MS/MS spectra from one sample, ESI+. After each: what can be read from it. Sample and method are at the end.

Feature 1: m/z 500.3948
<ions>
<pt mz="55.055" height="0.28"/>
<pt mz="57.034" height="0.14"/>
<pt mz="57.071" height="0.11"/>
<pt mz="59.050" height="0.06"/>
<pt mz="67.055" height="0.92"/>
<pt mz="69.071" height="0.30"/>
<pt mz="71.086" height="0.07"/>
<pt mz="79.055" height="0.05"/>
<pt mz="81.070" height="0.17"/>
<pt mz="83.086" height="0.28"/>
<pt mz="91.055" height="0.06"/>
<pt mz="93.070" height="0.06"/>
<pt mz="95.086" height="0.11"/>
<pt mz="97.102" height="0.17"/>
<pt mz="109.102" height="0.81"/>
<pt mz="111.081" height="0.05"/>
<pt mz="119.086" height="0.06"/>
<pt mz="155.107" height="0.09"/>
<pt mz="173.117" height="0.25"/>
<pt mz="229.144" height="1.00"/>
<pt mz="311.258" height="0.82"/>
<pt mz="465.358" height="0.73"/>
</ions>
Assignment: Ion C28H54NO6+, likely [M+NH4]+ of C28H50O6; structure open. Likely class: Glycerolipids. Energy setting: 27.5.
Annotated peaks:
m/z 55.055 C4H7+
m/z 57.034 C3H5O+
m/z 57.071 C4H9+
m/z 59.050 C3H7O+
m/z 67.055 C5H7+
m/z 69.071 C5H9+
m/z 71.086 C5H11+
m/z 79.055 C6H7+
m/z 81.070 C6H9+
m/z 83.086 C6H11+
m/z 91.055 C7H7+
m/z 93.070 C7H9+
m/z 95.086 C7H11+
m/z 97.102 C7H13+
m/z 109.102 C8H13+
m/z 111.081 C7H11O+
m/z 119.086 C9H11+
m/z 155.107 C9H15O2+
m/z 173.117 C9H17O3+
m/z 229.144 C12H21O4+
m/z 311.258 C19H35O3+
m/z 465.358 C28H49O5+

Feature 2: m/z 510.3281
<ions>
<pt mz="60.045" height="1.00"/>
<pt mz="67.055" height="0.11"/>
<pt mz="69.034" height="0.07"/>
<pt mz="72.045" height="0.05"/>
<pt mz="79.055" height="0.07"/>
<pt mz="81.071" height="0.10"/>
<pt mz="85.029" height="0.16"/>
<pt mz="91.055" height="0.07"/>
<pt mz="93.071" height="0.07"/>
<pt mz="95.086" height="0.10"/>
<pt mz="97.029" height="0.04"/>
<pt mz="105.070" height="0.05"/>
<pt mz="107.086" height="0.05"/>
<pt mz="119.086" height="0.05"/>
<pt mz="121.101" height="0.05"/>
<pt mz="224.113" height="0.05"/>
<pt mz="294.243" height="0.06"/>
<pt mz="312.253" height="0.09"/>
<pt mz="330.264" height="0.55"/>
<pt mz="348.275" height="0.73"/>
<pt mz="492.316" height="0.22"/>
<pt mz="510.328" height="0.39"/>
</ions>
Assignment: Mass differences fit C6H10O5 to 348.275, C6H12O6 to 330.264. By mass alone: 121.101 C9H13+, 119.086 C9H11+, 107.086 C8H11+, 95.086 C7H11+, 93.071 C7H9+, 91.055 C7H7+, 85.029 C4H5O2+, 79.055 C6H7+. Energy setting: 27.5.

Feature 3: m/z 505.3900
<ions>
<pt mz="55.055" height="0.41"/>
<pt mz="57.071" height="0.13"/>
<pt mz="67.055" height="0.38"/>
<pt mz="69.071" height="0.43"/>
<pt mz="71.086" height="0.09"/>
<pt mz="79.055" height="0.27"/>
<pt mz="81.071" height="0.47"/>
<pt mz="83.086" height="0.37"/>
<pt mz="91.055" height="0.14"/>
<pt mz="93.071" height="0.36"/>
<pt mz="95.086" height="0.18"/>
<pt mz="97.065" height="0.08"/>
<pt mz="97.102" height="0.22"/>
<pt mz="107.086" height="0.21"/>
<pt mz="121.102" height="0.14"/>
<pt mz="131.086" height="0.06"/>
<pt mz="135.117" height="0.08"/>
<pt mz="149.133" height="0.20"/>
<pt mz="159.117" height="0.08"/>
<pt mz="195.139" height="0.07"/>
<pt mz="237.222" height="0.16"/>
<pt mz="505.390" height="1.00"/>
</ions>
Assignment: Tentative composition C31H53O5+. Energy setting: 27.5.
Annotated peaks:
m/z 55.055 C4H7+
m/z 57.071 C4H9+
m/z 67.055 C5H7+
m/z 69.071 C5H9+
m/z 71.086 C5H11+
m/z 79.055 C6H7+
m/z 81.071 C6H9+
m/z 83.086 C6H11+
m/z 91.055 C7H7+
m/z 93.071 C7H9+
m/z 95.086 C7H11+
m/z 97.065 C6H9O+
m/z 97.102 C7H13+
m/z 107.086 C8H11+
m/z 121.102 C9H13+
m/z 131.086 C10H11+
m/z 135.117 C10H15+
m/z 149.133 C11H17+
m/z 159.117 C12H15+
m/z 195.139 C12H19O2+
m/z 237.222 C16H29O+
m/z 505.390 C31H53O5+ precursor

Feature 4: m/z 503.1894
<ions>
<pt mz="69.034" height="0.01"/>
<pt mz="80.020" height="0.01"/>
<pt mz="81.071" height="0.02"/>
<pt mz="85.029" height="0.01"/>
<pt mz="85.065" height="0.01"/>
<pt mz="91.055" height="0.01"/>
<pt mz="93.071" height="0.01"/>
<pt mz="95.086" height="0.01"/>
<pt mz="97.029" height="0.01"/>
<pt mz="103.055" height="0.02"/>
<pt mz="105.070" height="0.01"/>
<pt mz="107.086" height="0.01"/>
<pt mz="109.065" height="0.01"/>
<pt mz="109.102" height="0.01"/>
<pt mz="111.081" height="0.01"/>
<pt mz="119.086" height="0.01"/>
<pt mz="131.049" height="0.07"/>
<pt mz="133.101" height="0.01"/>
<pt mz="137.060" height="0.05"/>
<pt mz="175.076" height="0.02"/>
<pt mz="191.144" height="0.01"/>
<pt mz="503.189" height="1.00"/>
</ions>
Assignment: Ion C24H32NaO10+, likely [M+Na]+ of C24H32O10; structure open. Likely class: Carboxylic acids and derivatives. Energy setting: 27.5.
Annotated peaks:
m/z 69.034 C4H5O+
m/z 81.071 C6H9+
m/z 85.029 C4H5O2+
m/z 85.065 C5H9O+
m/z 91.055 C7H7+
m/z 93.071 C7H9+
m/z 95.086 C7H11+
m/z 97.029 C5H5O2+
m/z 103.055 C8H7+
m/z 105.070 C8H9+
m/z 107.086 C8H11+
m/z 109.065 C7H9O+
m/z 109.102 C8H13+
m/z 111.081 C7H11O+
m/z 119.086 C9H11+
m/z 131.049 C9H7O+
m/z 133.101 C10H13+
m/z 137.060 C8H9O2+
m/z 175.076 C11H11O2+
m/z 191.144 C13H19O+
m/z 503.189 C24H32NaO10+ precursor
Chance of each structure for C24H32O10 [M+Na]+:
Acevaltrate, CC(=O)OCC1=COC(OC(=O)CC(C)C)C2C1=CC(OC(=O)CC(C)(C)OC(C)=O)C21CO1, p=0.47
none of these, p=0.53

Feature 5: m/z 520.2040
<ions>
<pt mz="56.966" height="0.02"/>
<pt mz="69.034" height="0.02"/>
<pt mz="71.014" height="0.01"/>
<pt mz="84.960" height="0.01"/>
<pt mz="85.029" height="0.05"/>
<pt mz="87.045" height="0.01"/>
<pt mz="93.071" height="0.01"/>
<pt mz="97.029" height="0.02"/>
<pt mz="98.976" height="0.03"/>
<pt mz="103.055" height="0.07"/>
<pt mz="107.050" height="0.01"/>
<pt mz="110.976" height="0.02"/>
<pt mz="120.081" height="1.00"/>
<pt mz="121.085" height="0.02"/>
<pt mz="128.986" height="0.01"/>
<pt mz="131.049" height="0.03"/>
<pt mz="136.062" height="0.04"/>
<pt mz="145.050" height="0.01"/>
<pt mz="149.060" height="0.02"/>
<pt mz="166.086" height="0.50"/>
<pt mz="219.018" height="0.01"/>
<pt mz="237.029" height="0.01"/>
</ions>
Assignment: By mass alone: 120.081 C8H10N+, 103.055 C8H7+. Often a marker: 120.081 (phenylalanine immonium); isomers are possible. Energy setting: 27.5.

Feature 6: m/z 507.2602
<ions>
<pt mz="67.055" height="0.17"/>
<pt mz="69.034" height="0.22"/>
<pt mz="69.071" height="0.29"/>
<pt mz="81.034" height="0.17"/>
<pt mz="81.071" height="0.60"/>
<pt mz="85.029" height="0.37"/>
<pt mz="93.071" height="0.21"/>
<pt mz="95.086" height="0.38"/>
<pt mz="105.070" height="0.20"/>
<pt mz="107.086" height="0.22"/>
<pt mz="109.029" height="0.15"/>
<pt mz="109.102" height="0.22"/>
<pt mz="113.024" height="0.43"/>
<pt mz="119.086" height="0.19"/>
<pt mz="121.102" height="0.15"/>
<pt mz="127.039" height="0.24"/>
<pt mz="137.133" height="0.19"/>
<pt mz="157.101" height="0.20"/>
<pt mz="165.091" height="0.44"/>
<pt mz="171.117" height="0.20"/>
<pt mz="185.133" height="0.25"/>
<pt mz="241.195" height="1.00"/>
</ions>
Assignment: By mass alone: 171.117 C13H15+, 157.101 C12H13+, 137.133 C10H17+, 127.039 C6H7O3+, 121.102 C9H13+, 119.086 C9H11+, 113.024 C5H5O3+, 109.102 C8H13+, 109.029 C6H5O2+, 107.086 C8H11+, 105.070 C8H9+, 95.086 C7H11+, 93.071 C7H9+, 85.029 C4H5O2+, 81.071 C6H9+, 81.034 C5H5O+, 69.034 C4H5O+. Formula candidates: C27H39O9+ (91% of fragment height). Energy setting: 27.5.

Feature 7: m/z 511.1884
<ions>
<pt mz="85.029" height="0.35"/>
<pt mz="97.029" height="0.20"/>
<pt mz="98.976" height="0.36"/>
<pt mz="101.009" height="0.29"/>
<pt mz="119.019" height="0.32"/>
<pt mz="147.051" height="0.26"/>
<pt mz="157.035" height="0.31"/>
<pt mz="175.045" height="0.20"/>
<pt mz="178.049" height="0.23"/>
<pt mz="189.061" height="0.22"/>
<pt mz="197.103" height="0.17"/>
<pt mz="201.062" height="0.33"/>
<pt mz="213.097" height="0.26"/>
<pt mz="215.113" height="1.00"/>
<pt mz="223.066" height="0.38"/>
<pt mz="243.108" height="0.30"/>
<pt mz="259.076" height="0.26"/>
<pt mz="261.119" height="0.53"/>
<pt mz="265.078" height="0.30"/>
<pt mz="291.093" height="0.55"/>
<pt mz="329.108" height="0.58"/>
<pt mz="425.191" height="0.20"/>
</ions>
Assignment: By mass alone: 97.029 C5H5O2+, 85.029 C4H5O2+. Energy setting: 27.5.

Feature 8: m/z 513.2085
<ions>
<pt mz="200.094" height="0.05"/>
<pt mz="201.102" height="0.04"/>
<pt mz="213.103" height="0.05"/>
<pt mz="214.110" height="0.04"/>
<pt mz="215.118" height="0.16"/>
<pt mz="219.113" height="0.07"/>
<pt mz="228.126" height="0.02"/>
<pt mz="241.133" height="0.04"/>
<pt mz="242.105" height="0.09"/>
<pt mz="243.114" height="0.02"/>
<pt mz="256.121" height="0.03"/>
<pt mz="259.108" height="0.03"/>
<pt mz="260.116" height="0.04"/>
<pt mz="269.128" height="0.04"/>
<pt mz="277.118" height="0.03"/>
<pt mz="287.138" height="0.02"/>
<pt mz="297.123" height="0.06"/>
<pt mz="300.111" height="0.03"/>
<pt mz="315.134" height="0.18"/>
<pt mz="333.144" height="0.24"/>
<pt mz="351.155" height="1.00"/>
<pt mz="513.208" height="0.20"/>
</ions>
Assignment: Mass differences fit C6H10O5 to 351.155, C6H12O6 to 333.144. Formula candidates: C23H33N2O11+ (96% of fragment height). Energy setting: 27.5.

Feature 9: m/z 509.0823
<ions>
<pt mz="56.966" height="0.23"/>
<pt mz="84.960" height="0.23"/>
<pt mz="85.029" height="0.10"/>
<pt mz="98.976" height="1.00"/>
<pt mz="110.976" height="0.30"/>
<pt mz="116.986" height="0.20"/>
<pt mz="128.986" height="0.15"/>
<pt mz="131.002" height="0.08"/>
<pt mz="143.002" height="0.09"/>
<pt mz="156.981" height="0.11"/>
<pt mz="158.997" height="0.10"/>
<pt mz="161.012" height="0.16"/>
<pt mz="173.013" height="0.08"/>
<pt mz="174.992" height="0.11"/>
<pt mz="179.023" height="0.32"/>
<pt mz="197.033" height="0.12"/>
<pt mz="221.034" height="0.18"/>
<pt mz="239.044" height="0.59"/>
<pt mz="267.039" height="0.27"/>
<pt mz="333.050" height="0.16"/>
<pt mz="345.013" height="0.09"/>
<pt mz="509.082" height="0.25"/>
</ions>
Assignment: Mass differences fit C6H8O6 to 333.050. By mass alone: 85.029 C4H5O2+. Energy setting: 27.5.

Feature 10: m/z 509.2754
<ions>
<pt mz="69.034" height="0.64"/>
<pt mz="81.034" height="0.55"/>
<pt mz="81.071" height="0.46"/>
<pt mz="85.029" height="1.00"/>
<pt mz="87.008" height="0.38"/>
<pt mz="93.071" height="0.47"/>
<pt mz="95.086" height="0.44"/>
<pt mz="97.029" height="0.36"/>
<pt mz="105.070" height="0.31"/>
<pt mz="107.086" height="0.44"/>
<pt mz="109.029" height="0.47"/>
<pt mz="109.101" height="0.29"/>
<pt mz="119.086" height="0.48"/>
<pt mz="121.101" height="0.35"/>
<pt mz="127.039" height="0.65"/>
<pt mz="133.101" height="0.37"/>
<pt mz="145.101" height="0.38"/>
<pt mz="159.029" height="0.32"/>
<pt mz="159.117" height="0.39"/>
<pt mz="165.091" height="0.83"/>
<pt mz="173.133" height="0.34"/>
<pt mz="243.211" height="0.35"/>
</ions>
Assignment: Tentative composition C27H41O9+. Energy setting: 27.5.
Annotated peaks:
m/z 69.034 C4H5O+
m/z 81.034 C5H5O+
m/z 81.071 C6H9+
m/z 85.029 C4H5O2+
m/z 87.008 C3H3O3+
m/z 93.071 C7H9+
m/z 95.086 C7H11+
m/z 97.029 C5H5O2+
m/z 105.070 C8H9+
m/z 107.086 C8H11+
m/z 109.029 C6H5O2+
m/z 109.101 C8H13+
m/z 119.086 C9H11+
m/z 121.101 C9H13+
m/z 127.039 C6H7O3+
m/z 133.101 C10H13+
m/z 145.101 C11H13+
m/z 159.029 C6H7O5+
m/z 159.117 C12H15+
m/z 165.091 C10H13O2+
m/z 173.133 C13H17+
m/z 243.211 C18H27+

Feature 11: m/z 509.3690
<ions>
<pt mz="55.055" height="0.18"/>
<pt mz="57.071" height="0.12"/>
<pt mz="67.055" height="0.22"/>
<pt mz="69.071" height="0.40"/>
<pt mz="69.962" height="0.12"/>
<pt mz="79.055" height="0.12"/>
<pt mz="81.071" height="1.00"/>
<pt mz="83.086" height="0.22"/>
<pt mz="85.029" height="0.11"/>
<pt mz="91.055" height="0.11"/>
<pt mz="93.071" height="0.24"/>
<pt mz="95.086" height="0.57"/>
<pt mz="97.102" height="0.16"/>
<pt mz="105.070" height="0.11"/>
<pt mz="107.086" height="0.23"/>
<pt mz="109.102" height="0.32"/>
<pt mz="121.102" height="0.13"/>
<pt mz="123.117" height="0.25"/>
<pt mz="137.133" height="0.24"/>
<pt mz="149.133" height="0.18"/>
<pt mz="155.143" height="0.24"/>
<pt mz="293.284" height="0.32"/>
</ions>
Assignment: Tentative composition C26H53O9+. Energy setting: 27.5.
Annotated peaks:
m/z 55.055 C4H7+
m/z 57.071 C4H9+
m/z 67.055 C5H7+
m/z 69.071 C5H9+
m/z 79.055 C6H7+
m/z 81.071 C6H9+
m/z 83.086 C6H11+
m/z 85.029 C4H5O2+
m/z 91.055 C7H7+
m/z 93.071 C7H9+
m/z 95.086 C7H11+
m/z 97.102 C7H13+
m/z 105.070 C8H9+
m/z 107.086 C8H11+
m/z 109.102 C8H13+
m/z 121.102 C9H13+
m/z 123.117 C9H15+
m/z 137.133 C10H17+
m/z 149.133 C11H17+
m/z 155.143 C10H19O+

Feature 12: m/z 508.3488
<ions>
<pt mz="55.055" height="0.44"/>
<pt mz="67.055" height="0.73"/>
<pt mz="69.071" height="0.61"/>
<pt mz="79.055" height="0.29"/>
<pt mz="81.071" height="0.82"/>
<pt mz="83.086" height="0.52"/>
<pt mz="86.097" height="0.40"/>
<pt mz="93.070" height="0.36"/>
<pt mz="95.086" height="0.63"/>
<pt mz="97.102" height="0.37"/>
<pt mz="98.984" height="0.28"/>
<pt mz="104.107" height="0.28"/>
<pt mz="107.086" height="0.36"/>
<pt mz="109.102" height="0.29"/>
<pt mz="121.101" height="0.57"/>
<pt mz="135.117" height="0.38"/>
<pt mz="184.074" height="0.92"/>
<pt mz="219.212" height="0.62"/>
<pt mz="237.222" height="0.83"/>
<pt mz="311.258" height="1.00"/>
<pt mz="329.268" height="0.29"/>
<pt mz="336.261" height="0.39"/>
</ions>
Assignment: By mass alone: 135.117 C10H15+, 121.101 C9H13+, 109.102 C8H13+, 107.086 C8H11+, 104.107 C5H14NO+, 97.102 C7H13+, 95.086 C7H11+, 93.070 C7H9+, 86.097 C5H12N+, 83.086 C6H11+, 81.071 C6H9+, 79.055 C6H7+, 69.071 C5H9+. Often a marker: 104.107 (choline); isomers are possible. Energy setting: 27.5.

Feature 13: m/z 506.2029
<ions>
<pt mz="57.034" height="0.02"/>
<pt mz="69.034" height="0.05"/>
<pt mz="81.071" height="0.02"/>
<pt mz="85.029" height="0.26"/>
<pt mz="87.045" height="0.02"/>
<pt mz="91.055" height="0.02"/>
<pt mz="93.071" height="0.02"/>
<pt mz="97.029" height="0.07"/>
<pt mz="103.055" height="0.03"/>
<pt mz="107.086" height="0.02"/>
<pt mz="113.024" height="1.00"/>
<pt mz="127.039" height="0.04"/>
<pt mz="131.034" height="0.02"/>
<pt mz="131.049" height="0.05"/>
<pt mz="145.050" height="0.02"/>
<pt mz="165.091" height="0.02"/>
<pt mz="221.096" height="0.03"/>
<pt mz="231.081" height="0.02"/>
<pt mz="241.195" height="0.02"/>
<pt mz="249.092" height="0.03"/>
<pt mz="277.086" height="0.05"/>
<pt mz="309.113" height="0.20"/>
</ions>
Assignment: Tentative composition C25H32NO10+. Energy setting: 27.5.
Annotated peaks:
m/z 69.034 C4H5O+
m/z 85.029 C4H5O2+
m/z 97.029 C5H5O2+
m/z 113.024 C5H5O3+
m/z 127.039 C6H7O3+
m/z 131.049 C9H7O+
m/z 277.086 C18H13O3+
m/z 309.113 C19H17O4+

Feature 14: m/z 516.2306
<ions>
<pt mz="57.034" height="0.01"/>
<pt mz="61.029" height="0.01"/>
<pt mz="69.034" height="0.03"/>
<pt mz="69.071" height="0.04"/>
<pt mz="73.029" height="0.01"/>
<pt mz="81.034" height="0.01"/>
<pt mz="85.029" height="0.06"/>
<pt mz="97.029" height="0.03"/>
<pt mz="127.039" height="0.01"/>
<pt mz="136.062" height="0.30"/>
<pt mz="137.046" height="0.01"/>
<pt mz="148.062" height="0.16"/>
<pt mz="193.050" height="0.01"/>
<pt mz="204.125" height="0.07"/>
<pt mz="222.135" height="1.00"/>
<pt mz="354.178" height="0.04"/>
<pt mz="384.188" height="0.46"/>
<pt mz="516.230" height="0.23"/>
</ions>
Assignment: [M+H]+ of C21H33N5O10; a weak lead is CC(CCNc1ncnc2c1ncn2C1OC(CO)C(O)C1O)COC1OC(CO)C(O)C(O)C1O or something close to it. Energy setting: 27.5.
Annotated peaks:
m/z 69.071 C5H9+
m/z 85.029 C4H5O2+
m/z 136.062 C5H6N5+
m/z 516.230 C21H34N5O10+ precursor
Chance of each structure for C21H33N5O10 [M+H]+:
CC(CCNc1ncnc2c1ncn2C1OC(CO)C(O)C1O)COC1OC(CO)C(O)C(O)C1O, p=0.60
none of these, p=0.40

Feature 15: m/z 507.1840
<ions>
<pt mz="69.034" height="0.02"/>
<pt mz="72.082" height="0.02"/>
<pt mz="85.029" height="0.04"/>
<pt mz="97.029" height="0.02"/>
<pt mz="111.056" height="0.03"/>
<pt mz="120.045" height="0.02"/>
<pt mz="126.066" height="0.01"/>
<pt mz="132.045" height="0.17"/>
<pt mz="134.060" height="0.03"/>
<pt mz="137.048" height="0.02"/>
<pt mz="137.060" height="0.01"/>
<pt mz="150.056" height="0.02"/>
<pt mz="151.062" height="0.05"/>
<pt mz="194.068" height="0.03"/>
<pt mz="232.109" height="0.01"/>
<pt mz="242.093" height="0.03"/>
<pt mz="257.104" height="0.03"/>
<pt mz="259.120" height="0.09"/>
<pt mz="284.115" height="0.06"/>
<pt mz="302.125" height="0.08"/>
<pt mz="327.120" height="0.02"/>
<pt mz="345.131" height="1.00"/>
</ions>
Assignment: Tentative composition C23H32NaO11+. Energy setting: 27.5.
Annotated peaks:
m/z 345.131 C17H22NaO6+

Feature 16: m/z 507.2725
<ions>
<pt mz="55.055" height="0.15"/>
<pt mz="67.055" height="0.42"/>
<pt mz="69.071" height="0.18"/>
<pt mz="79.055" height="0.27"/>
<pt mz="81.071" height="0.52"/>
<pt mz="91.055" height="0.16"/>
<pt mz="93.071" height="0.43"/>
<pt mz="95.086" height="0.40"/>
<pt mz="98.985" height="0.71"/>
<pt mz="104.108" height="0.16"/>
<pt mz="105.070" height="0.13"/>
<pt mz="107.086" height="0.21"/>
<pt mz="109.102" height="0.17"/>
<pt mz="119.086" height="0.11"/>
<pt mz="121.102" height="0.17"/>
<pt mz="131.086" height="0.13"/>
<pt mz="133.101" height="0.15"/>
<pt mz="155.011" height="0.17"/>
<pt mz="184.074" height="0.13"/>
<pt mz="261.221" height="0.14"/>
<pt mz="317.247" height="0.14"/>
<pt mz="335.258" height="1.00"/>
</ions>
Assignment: Probably LPG 18:3, C24H43O9P, as [M+H]+. Energy setting: 27.5.
Annotated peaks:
m/z 55.055 C4H7+
m/z 67.055 C5H7+
m/z 69.071 C5H9+
m/z 79.055 C6H7+
m/z 81.071 C6H9+
m/z 91.055 C7H7+
m/z 93.071 C7H9+
m/z 95.086 C7H11+
m/z 98.985 H4O4P+
m/z 105.070 C8H9+
m/z 107.086 C8H11+
m/z 109.102 C8H13+
m/z 119.086 C9H11+
m/z 121.102 C9H13+
m/z 131.086 C10H11+
m/z 133.101 C10H13+
m/z 155.011 C3H8O5P+
m/z 184.074 C9H12O4+•
m/z 261.221 C18H29O+
m/z 335.258 C21H35O3+

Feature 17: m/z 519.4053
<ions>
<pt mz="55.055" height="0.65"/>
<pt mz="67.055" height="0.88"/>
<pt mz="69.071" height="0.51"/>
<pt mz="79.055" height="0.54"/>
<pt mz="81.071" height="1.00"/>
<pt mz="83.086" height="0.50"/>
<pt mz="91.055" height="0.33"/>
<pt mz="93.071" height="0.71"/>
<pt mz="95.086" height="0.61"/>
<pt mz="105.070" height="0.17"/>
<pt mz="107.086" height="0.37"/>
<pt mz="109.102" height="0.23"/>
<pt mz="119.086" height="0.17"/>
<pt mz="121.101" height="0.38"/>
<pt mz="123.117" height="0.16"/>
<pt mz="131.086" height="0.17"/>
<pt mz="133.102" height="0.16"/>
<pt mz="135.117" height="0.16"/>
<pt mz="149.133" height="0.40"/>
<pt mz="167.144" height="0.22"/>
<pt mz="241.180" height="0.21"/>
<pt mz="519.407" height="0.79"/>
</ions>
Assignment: By mass alone: 167.144 C11H19O+, 149.133 C11H17+, 135.117 C10H15+, 133.102 C10H13+, 131.086 C10H11+, 123.117 C9H15+, 121.101 C9H13+, 119.086 C9H11+, 109.102 C8H13+, 107.086 C8H11+, 105.070 C8H9+, 95.086 C7H11+, 93.071 C7H9+, 91.055 C7H7+, 83.086 C6H11+, 81.071 C6H9+, 79.055 C6H7+. Often a marker: 91.055 (benzyl or tropylium); isomers are possible. Energy setting: 27.5.

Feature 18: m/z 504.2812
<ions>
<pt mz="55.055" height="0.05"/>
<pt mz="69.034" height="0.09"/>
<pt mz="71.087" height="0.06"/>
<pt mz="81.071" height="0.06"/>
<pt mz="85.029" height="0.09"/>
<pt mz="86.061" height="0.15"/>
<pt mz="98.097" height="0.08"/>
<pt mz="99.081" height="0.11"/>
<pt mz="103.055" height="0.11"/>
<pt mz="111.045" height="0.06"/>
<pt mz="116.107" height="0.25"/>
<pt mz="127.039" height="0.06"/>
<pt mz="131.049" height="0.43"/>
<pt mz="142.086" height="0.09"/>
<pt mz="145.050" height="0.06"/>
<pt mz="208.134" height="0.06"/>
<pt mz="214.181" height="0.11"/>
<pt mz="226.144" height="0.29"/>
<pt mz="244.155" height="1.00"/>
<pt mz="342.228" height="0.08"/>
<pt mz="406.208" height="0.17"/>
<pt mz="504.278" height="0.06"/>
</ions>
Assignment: Tentative composition C24H42NO10+. Energy setting: 27.5.
Annotated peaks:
m/z 55.055 C4H7+
m/z 69.034 C4H5O+
m/z 71.087 C5H11+
m/z 81.071 C6H9+
m/z 85.029 C4H5O2+
m/z 86.061 C4H8NO+
m/z 98.097 C6H12N+
m/z 99.081 C6H11O+
m/z 103.055 C8H7+
m/z 111.045 C6H7O2+
m/z 116.107 C6H14NO+
m/z 127.039 C6H7O3+
m/z 131.049 C9H7O+
m/z 142.086 C7H12NO2+
m/z 145.050 C6H9O4+
m/z 208.134 C12H18NO2+
m/z 214.181 C12H24NO2+
m/z 226.144 C12H20NO3+
m/z 244.155 C12H22NO4+
m/z 342.228 C18H32NO5+
m/z 406.208 C18H32NO9+
m/z 504.278 C24H42NO10+ precursor

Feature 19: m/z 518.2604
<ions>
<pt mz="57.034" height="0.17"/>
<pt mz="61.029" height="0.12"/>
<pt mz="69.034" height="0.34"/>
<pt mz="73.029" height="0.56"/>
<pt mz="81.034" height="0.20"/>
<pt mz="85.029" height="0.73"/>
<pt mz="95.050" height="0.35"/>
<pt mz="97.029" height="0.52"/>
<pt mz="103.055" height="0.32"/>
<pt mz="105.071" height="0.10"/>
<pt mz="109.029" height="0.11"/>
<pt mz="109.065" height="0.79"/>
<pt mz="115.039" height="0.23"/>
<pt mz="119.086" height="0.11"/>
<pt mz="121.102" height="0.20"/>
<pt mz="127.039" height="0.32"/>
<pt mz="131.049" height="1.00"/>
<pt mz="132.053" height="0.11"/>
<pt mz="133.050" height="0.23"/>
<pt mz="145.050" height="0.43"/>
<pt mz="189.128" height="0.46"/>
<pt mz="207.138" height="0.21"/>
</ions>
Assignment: Tentative composition C24H40NO11+. Energy setting: 27.5.
Annotated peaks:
m/z 57.034 C3H5O+
m/z 61.029 C2H5O2+
m/z 69.034 C4H5O+
m/z 73.029 C3H5O2+
m/z 81.034 C5H5O+
m/z 85.029 C4H5O2+
m/z 95.050 C6H7O+
m/z 97.029 C5H5O2+
m/z 103.055 C8H7+
m/z 105.071 C8H9+
m/z 109.029 C6H5O2+
m/z 109.065 C7H9O+
m/z 115.039 C5H7O3+
m/z 119.086 C9H11+
m/z 121.102 C9H13+
m/z 127.039 C6H7O3+
m/z 131.049 C9H7O+
m/z 133.050 C5H9O4+
m/z 145.050 C6H9O4+
m/z 189.128 C13H17O+
m/z 207.138 C13H19O2+

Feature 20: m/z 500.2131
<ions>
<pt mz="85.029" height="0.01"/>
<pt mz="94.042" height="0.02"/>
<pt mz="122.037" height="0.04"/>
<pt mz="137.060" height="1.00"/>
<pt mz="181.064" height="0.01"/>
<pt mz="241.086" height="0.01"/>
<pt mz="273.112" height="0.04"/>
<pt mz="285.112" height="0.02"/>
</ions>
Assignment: [M+NH4]+ of C23H30O11; a weak lead is COc1cc(C(CO)C(O)c2ccc(OC3OC(CO)C(O)C(O)C3O)c(OC)c2)ccc1O or something close to it. Energy setting: 27.5.
Annotated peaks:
m/z 137.060 C8H9O2+
Chance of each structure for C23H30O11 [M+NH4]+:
Hovetrichoside A, COc1cc(C(CO)C(OC2OC(CO)C(O)C(O)C2O)c2ccc(O)c(OC)c2)ccc1O, p=0.12
COc1cc(C(CO)C(O)c2ccc(OC3OC(CO)C(O)C(O)C3O)c(OC)c2)ccc1O, p=0.11
none of these, p=0.77

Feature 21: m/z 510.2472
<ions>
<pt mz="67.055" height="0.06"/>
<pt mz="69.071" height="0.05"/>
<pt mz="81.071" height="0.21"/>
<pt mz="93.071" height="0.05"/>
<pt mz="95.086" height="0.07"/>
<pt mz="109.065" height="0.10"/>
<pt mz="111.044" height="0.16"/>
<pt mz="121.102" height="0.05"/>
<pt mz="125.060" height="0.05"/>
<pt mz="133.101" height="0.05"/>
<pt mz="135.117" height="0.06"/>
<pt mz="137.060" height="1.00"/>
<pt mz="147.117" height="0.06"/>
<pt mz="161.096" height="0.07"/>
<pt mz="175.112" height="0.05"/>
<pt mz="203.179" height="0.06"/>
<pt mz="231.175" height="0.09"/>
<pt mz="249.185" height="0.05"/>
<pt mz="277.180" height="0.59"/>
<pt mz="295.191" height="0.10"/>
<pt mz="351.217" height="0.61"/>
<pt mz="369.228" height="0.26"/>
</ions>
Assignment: Mass differences fit C2H8NO4P to 369.228. By mass alone: 147.117 C11H15+, 135.117 C10H15+, 125.060 C7H9O2+, 121.102 C9H13+, 111.044 C6H7O2+, 109.065 C7H9O+, 95.086 C7H11+, 81.071 C6H9+. Formula candidates: C29H36NO7+ (94% of fragment height); C27H37NNaO7+ (94% of fragment height). Energy setting: 27.5.

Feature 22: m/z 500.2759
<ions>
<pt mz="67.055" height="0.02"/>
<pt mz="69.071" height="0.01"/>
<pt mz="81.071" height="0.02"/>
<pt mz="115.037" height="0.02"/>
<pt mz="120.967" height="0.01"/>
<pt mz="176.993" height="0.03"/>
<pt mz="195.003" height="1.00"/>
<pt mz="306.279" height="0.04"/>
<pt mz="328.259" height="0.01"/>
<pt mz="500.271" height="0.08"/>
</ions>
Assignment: Ion C23H44NNaO7P+, likely [M+Na]+ of C23H44NO7P; structure open. Likely class: Glycerophospholipids. Energy setting: 27.5.
Annotated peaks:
m/z 195.003 C3H9NaO6P+
m/z 306.279 C20H36NO+
m/z 500.271 C23H44NNaO7P+ precursor
Chance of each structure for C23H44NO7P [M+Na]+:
GP-NAE 18:2, CCCCCC=CCC=CCCCCCCCC(=O)NCCOP(=O)(O)OCC(O)CO, p=0.24
none of these, p=0.76

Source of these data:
Organism listed for the study: Euonymus alatus
Mass spectrometer: Q Exactive
Project: Reference metabolome of Euonymus alatus, several tissues, redundant spectra removed
